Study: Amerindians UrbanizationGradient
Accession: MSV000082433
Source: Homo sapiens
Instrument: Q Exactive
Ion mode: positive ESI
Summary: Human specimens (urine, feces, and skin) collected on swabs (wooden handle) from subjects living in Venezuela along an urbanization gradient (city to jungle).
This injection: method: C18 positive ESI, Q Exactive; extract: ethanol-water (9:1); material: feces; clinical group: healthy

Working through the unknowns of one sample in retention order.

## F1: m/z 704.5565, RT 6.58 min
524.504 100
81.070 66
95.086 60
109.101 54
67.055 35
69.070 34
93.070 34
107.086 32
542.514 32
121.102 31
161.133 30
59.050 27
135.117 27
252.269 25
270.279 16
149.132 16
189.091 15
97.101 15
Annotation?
Likely the lipid PC O-31:1 (C39H78NO7P, [M+H]+). This scan alone may not settle the call.
Fragment ions: 542.514 C33H68NO4+ | 524.504 C33H66NO3+ | 270.279 C17H36NO+ | 252.269 C17H34N+ | 189.091 C12H13O2+ | 161.133 C12H17+ | 149.132 C11H17+ | 135.117 C10H15+ | 109.101 C8H13+ | 107.086 C8H11+ | 97.101 C7H13+ | 95.086 C7H11+ | 93.070 C7H9+ | 81.070 C6H9+ | 69.070 C5H9+ | 67.055 C5H7+ | 59.050 C3H7O+

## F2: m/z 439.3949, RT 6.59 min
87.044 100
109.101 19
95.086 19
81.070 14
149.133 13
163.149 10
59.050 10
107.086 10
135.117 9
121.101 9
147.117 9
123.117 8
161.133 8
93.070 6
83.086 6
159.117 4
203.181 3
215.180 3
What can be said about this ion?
By mass alone: 163.149 C12H19+, 161.133 C12H17+, 149.133 C11H17+, 147.117 C11H15+, 135.117 C10H15+, 123.117 C9H15+, 109.101 C8H13+, 107.086 C8H11+, 95.086 C7H11+, 93.070 C7H9+, 87.044 C4H7O2+, 83.086 C6H11+, 81.070 C6H9+, 59.050 C3H7O+.

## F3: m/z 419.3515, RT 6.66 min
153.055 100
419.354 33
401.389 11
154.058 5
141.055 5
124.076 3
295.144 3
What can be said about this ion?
C27H47O3+; most likely C27H46O3 as [M+H]+. No structure assigned.
Ranked candidates for C27H46O3 [M+H]+: CCCCCCCCCCCCCCCCCCCCC1=CC(=O)C=C(OC)C1=O (in silico) (0.08) | COc1c(O)cc(O)cc1CCC(C)CCCC(C)CCCC(C)CCC=C(C)C (0.04) | none of these (0.88)
Fragment ions: 419.354 C27H47O3+ (precursor) | 153.055 C8H9O3+ | 141.055 C7H9O3+
